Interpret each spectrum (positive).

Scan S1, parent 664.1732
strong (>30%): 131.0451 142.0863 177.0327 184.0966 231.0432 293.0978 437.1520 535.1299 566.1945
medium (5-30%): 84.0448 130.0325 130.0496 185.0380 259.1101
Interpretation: Mass differences fit C5H7NO3 to 535.1299. By mass alone: 130.0496 C5H8NO3+, 84.0448 C4H6NO+. RT = 1.4 min

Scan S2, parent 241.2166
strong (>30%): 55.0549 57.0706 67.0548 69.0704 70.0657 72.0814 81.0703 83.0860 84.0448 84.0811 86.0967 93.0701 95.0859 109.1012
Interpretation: By mass alone: 109.1012 C8H13+, 95.0859 C7H11+, 83.0860 C6H11+, 81.0703 C6H9+, 69.0704 C5H9+, 67.0548 C5H7+, 57.0706 C4H9+, 55.0549 C4H7+. RT = 1.4 min

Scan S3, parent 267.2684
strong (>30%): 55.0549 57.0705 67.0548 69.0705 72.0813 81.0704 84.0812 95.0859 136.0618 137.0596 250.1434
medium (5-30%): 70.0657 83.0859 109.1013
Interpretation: By mass alone: 109.1013 C8H13+, 95.0859 C7H11+, 83.0859 C6H11+, 81.0704 C6H9+, 69.0705 C5H9+, 67.0548 C5H7+, 57.0705 C4H9+, 55.0549 C4H7+. RT = 1.5 min

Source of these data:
Organism: Mus musculus
Instrument: Q Exactive Plus
Study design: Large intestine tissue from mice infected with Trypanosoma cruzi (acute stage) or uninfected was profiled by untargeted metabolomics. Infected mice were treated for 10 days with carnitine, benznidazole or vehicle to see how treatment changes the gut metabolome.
This injection: time: 10 days of treatment; material: large intestine tissue; intestine segment position: C; treatment: vehicle; health: acute Chagas disease (T. cruzi infected)
Title: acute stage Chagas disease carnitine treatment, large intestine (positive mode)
